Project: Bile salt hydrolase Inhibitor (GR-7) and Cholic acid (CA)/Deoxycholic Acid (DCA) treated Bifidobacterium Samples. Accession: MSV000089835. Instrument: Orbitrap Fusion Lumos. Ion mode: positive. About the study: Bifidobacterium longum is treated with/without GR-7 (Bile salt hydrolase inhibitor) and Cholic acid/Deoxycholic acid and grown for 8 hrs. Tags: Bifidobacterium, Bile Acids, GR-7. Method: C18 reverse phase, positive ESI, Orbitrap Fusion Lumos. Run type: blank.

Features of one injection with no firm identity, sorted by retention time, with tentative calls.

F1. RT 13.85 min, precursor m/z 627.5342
79.054	5	C6H7+
81.070	7	C6H9+
83.085	3	C6H11+
85.101	3	C6H13+
91.054	8	C7H7+
93.070	4	C7H9+
95.086	10	C7H11+
97.101	3	C7H13+
105.070	7	C8H9+
107.086	2	C8H11+
109.101	4	C8H13+
117.070	2	C9H9+
119.086	6	C9H11+
121.101	2	C9H13+
131.086	4	C10H11+
133.101	5	C10H13+
137.133	2
143.086	2
161.133	2	C12H17+
171.117	2	C13H15+
203.180	4	C15H23+
267.269	2
269.227	5	C20H29+
287.237	2
341.282	2
341.305	47	C21H41O3+
395.316	3	C24H43O4+
627.535	100	precursor
What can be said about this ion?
Ion formula probably C41H71O4+. Class: Glycerolipids.

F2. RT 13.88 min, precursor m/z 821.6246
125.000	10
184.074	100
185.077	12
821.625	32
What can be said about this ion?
Likely the lipid PC O-40:6 (C48H86NO7P, [M+H]+). The selected precursor is its M+1 isotope peak.

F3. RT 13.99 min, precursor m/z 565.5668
85.101	2
95.086	2
281.295	30	C18H37N2+
282.279	100	C18H36NO+
299.306	24	C18H39N2O+
309.327	33	C20H41N2+
310.311	100	C20H40NO+
327.337	20	C20H43N2O+
565.567	70	precursor
What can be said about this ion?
[M+H]+ of C36H72N2O2; probably N-[2-(hexadecanoylamino)ethyl]octadecanamide, CCCCCCCCCCCCCCCCCC(=O)NCCNC(=O)CCCCCCCCCCCCCCC or a near isomer. Class: Fatty Acyls.
Chance of each structure for C36H72N2O2 [M+H]+: N-[2-(hexadecanoylamino)ethyl]octadecanamide, CCCCCCCCCCCCCCCCCC(=O)NCCNC(=O)CCCCCCCCCCCCCCC 73% | other 27%

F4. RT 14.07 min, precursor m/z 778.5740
86.096	6	C5H12N+
125.000	8	C2H6O4P+
184.074	100	C5H15NO4P+
778.576	29	precursor
Annotation?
Ion formula probably C45H81NO7P+.

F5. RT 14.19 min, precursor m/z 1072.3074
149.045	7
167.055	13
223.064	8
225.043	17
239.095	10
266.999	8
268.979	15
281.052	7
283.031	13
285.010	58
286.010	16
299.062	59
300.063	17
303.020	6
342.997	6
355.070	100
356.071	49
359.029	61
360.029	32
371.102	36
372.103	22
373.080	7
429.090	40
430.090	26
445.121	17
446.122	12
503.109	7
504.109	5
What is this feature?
Likely siloxane background ion.

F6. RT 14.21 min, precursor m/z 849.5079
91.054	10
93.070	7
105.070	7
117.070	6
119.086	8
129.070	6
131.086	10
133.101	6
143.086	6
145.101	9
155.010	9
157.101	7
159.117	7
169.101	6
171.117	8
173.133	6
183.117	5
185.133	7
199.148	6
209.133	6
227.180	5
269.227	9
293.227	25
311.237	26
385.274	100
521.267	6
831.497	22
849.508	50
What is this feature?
Losses from the precursor: H2O to 831.497. Small ions: 173.133 C13H17+, 171.117 C13H15+, 169.101 C13H13+, 159.117 C12H15+, 157.101 C12H13+, 145.101 C11H13+, 143.086 C11H11+, 133.101 C10H13+, 131.086 C10H11+, 129.070 C10H9+, 119.086 C9H11+, 117.070 C9H9+, 105.070 C8H9+, 93.070 C7H9+, 91.054 C7H7+.

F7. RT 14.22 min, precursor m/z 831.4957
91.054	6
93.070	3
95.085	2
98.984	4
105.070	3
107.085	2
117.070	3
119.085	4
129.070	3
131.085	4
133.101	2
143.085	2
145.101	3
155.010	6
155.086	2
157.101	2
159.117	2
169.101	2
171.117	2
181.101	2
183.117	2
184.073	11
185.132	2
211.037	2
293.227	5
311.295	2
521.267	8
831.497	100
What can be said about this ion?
Small ions: 171.117 C13H15+, 169.101 C13H13+, 159.117 C12H15+, 157.101 C12H13+, 155.086 C12H11+, 145.101 C11H13+, 143.085 C11H11+, 133.101 C10H13+, 131.085 C10H11+, 129.070 C10H9+, 119.085 C9H11+, 117.070 C9H9+, 107.085 C8H11+, 105.070 C8H9+, 95.085 C7H11+, 93.070 C7H9+, 91.054 C7H7+.

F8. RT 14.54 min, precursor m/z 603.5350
79.054	2	C6H7+
81.070	11	C6H9+
83.086	4	C6H11+
85.101	3	C6H13+
91.054	1	C7H7+
93.070	4	C7H9+
95.086	11	C7H11+
97.101	3	C7H13+
107.086	2	C8H11+
109.101	6	C8H13+
111.080	1	C7H11O+
111.117	1	C8H15+
120.950	1
121.101	2	C9H13+
123.117	2	C9H15+
133.101	1	C10H13+
135.117	2	C10H15+
137.133	2	C10H17+
149.132	1	C11H17+
151.149	1	C11H19+
175.148	1	C13H19+
188.035	1
263.237	2	C18H31O+
265.253	2	C18H33O+
267.269	1
272.225	1
585.392	1
603.535	100	precursor
Annotation?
Ion C39H71O4+, likely [M+H-H2O]+ of C39H72O5; structure open. Class: Glycerolipids.

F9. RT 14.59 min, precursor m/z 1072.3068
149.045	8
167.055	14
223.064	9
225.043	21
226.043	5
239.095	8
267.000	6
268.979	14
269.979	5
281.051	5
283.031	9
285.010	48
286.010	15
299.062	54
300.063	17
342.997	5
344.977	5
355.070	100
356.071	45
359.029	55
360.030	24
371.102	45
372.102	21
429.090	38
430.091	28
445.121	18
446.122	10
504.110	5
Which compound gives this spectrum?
Likely siloxane background ion.

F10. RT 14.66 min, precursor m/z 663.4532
327.079	85	C18H16O4P+
383.142	32
439.204	97	C26H32O4P+
495.267	75	C30H40O4P+
551.330	100
607.393	92
663.455	17	precursor
Which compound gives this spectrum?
Composition C42H64O4P+; not identified further. Class: Organic phosphoric acids and derivatives.

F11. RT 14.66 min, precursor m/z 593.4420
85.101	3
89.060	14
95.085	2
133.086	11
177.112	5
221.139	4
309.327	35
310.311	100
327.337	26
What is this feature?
Small ions: 133.086 C6H13O3+, 89.060 C4H9O2+.

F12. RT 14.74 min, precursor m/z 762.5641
95.085	4
109.101	2
184.073	22	C5H15NO4P+
185.077	3
520.509	4
605.551	100	C39H73O4+
What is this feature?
Likely the lipid PS O-35:1 (C41H80NO9P, [M+H]+).

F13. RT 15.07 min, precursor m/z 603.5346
79.054	1	C6H7+
81.070	10	C6H9+
83.085	3	C6H11+
85.101	2	C6H13+
91.054	1	C7H7+
93.070	3	C7H9+
95.085	10	C7H11+
97.101	3	C7H13+
105.070	1	C8H9+
107.085	1	C8H11+
109.101	5	C8H13+
111.117	1	C8H15+
119.086	1	C9H11+
121.101	3	C9H13+
123.117	2	C9H15+
133.101	1	C10H13+
135.117	2	C10H15+
137.133	1	C10H17+
147.117	1	C11H15+
149.133	1	C11H17+
163.148	1	C12H19+
165.164	1	C12H21+
247.242	1	C18H31+
263.237	2	C18H31O+
265.253	2	C18H33O+
267.268	1	C18H35O+
319.263	1	C21H35O2+
603.535	100	precursor
Which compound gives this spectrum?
Ion C39H71O4+, likely [M+H-H2O]+ of C39H72O5; structure open. Class: Glycerolipids.

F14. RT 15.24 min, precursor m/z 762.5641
95.085	4
97.101	2
184.073	15	C5H15NO4P+
265.252	3
520.510	4
605.552	100	C39H73O4+
Best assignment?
Likely the lipid PS O-35:1 (C41H80NO9P, [M+H]+).

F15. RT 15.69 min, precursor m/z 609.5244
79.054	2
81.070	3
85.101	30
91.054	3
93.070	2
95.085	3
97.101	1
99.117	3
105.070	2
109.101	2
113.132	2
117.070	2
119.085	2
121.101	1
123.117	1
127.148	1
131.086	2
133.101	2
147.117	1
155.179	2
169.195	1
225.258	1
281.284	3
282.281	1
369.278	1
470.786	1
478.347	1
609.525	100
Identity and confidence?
Formula candidates: C41H69O3+, score 0.89. If right, neutral C41H68O3, [M+H]+. Assuming C41H69O3+: peaks explained: 281.284 C19H37O+, 155.179 C11H23+, 133.101 C10H13+, 131.086 C10H11+, 127.148 C9H19+, 121.101 C9H13+, 119.085 C9H11+, 117.070 C9H9+, 113.132 C8H17+, 109.101 C8H13+, 105.070 C8H9+, 99.117 C7H15+, 95.085 C7H11+, 93.070 C7H9+, 91.054 C7H7+, 85.101 C6H13+, 81.070 C6H9+, 79.054 C6H7+.

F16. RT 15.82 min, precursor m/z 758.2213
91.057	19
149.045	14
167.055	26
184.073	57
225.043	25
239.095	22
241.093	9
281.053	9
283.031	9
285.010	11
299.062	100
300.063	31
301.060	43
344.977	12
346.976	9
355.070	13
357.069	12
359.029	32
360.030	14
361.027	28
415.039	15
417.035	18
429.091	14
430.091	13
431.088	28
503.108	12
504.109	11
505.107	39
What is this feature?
Likely siloxane background ion. This scan alone may not settle the call.

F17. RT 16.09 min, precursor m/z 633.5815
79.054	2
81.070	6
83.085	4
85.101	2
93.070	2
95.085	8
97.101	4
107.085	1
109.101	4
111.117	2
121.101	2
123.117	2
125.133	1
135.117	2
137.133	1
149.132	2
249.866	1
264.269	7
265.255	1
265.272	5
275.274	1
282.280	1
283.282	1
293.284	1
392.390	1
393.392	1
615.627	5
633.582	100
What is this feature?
Small ions: 149.132 C11H17+, 137.133 C10H17+, 135.117 C10H15+, 125.133 C9H17+, 123.117 C9H15+, 121.101 C9H13+, 111.117 C8H15+, 109.101 C8H13+, 107.085 C8H11+, 97.101 C7H13+, 95.085 C7H11+, 93.070 C7H9+, 85.101 C6H13+, 83.085 C6H11+, 81.070 C6H9+, 79.054 C6H7+.

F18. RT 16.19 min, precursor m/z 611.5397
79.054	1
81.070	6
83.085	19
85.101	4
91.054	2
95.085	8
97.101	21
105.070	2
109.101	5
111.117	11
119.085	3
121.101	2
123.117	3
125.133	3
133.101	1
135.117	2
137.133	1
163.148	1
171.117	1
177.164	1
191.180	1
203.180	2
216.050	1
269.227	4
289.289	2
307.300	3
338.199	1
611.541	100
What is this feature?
Formula candidates: C41H71O3+, score 0.84. If right, neutral C41H70O3, [M+H]+. Assuming C41H71O3+: peaks explained: 307.300 C21H39O+, 289.289 C21H37+, 269.227 C20H29+, 203.180 C15H23+, 191.180 C14H23+, 177.164 C13H21+, 171.117 C13H15+, 163.148 C12H19+, 137.133 C10H17+, 135.117 C10H15+, 133.101 C10H13+, 125.133 C9H17+, 123.117 C9H15+, 121.101 C9H13+, 119.085 C9H11+, 111.117 C8H15+, 109.101 C8H13+, 105.070 C8H9+, 97.101 C7H13+, 95.085 C7H11+, 91.054 C7H7+, 85.101 C6H13+, 83.085 C6H11+, 81.070 C6H9+, 79.054 C6H7+.

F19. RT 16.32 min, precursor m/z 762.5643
95.086	2
97.101	2
184.073	16	C5H15NO4P+
265.253	2
520.510	5
605.551	100	C39H73O4+
621.612	2
Annotation?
Likely the lipid PS O-35:1 (C41H80NO9P, [M+H]+).
